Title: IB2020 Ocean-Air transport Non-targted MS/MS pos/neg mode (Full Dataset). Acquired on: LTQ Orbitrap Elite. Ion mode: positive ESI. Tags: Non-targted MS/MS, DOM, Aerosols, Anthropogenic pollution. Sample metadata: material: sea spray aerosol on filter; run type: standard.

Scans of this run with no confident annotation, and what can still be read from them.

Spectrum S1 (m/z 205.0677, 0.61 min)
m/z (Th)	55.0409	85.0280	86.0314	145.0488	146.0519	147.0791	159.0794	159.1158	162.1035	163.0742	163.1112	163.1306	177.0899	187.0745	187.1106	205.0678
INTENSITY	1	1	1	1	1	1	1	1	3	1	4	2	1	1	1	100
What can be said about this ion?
Best ion formula, uncertain: C6H14NaO6+. This spectrum alone may not be enough to confirm it.

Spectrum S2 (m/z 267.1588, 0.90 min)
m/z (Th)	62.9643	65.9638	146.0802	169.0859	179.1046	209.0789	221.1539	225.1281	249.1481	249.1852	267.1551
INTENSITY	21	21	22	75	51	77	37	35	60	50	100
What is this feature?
Best ion formula, uncertain: C15H23O4+.

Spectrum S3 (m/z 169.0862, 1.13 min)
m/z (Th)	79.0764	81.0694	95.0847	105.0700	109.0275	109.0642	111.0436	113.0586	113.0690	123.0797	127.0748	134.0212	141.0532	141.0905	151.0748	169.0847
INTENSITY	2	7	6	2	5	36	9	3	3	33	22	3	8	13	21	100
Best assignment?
Ion C9H13O3+, likely [M+H]+ of C9H12O3; structure open.
Peak formulas, by exact mass: 81.0694 C6H9+ (loss of C3H4O3) | 95.0847 C7H11+ (loss of C2H2O3) | 105.0700 C8H9+ (loss of CH2O2 + H2O) | 109.0275 C6H5O2+ (loss of C3H8O) | 109.0642 C7H9O+ (loss of C2H4O2) | 111.0436 C6H7O2+ (loss of C3H6O) | 113.0586 C6H9O2+ (loss of C3H4O) | 123.0797 C8H11O+ (loss of CH2O2) | 127.0748 C7H11O2+ (loss of C2H2O) | 141.0532 C7H9O3+ (loss of C2H4) | 141.0905 C8H13O2+ (loss of CO) | 151.0748 C9H11O2+ (loss of H2O) | 169.0847 C9H13O3+ (precursor)
Chance of each structure for C9H12O3 [M+H]+: 3-methyl-2-(3-oxobutyl)-2H-furan-5-one, CC(=O)CCC1OC(=O)C=C1C: 13% | 3,5-dimethyl-5-(2-oxopropyl)furan-2-one, CC(=O)CC1(C)C=C(C)C(=O)O1: 4% | 8-oxaspiro[4.5]decane-7,9-dione, O=C1CC2(CCCC2)CC(=O)O1: 3% | none of these: 80%

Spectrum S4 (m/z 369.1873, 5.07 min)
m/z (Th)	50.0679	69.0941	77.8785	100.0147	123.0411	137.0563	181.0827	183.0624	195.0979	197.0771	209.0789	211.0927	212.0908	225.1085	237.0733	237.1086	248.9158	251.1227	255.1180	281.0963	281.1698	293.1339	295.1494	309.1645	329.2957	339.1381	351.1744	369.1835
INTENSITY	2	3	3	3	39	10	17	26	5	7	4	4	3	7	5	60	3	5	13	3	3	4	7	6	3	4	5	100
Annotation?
Candidate ion formulas, none certain: C17H30NaO7+, score 0.44. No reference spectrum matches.

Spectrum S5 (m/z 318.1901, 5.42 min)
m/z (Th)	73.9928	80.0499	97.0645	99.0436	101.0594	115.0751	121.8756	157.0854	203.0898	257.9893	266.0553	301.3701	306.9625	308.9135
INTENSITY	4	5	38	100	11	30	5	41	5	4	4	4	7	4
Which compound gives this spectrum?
Ion C15H28NO6+, likely [M+NH4]+ of C15H24O6; structure open.
Peak formulas, by exact mass: 97.0645 C6H9O+ | 99.0436 C5H7O2+ | 101.0594 C5H9O2+ | 115.0751 C6H11O2+ | 157.0854 C8H13O3+ | 203.0898 C9H15O5+

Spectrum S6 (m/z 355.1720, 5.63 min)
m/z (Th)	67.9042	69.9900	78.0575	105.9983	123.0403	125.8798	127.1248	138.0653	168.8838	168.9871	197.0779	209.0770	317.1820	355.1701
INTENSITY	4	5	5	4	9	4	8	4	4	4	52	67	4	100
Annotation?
Best ion formula, uncertain: C16H28NaO7+. Another ion of the same compound would help confirm this.
Peak formulas, by exact mass: 123.0403 C5H8NaO2+ | 197.0779 C8H14NaO4+ | 209.0770 C9H14NaO4+ | 355.1701 C16H28NaO7+ (precursor)

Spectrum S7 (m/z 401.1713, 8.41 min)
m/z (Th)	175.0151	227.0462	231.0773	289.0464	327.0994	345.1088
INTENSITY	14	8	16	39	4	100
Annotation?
Precursor loses C4H8 to 345.1088. Candidate ion formulas, none certain: C19H30O7P+, score 0.61; C24H26NaO4+, score 0.22. If right, neutral C19H29O7P, [M+H]+. Under C19H30O7P+: fragment formulas: 345.1088 C15H22O7P+, 289.0464 C11H14O7P+, 231.0773 C10H16O4P+, 227.0462 C10H12O4P+, 175.0151 C6H8O4P+. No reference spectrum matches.

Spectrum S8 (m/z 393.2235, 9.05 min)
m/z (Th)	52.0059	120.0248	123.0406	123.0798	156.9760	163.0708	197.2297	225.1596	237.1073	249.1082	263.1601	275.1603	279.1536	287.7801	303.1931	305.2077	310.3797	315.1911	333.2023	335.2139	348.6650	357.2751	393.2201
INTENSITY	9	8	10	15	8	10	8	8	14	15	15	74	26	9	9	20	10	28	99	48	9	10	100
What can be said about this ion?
Precursor loses C2H4O2 to 333.2023. By mass alone: 123.0798 C8H11O+. No confident formula. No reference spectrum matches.

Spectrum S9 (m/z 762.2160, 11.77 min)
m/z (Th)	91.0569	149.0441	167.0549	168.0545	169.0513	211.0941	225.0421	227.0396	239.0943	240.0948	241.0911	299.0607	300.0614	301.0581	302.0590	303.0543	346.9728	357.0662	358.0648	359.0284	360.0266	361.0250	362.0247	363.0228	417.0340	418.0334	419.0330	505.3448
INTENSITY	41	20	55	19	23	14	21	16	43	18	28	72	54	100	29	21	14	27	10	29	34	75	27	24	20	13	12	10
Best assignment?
By mass alone: 168.0545 C10H6N3+, 149.0441 C5H9O5+. No confident formula. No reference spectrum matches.

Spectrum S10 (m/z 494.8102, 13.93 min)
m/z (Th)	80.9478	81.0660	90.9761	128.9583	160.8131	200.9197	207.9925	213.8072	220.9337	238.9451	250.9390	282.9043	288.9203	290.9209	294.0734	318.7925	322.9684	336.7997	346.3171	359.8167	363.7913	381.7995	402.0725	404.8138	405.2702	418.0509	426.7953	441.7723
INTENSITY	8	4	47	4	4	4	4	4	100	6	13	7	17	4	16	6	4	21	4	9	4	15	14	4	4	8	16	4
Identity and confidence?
Reads as inorganic or metal-containing ion.

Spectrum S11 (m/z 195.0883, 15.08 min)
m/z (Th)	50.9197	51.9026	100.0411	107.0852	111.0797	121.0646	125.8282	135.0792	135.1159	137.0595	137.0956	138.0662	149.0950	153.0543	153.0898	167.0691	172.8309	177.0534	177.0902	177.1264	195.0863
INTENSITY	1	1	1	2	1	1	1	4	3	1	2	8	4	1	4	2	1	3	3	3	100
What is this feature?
By mass alone: 153.0543 C8H9O3+, 149.0950 C10H13O+, 137.0956 C9H13O+, 137.0595 C8H9O2+, 121.0646 C8H9O+. No confident formula. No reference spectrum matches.
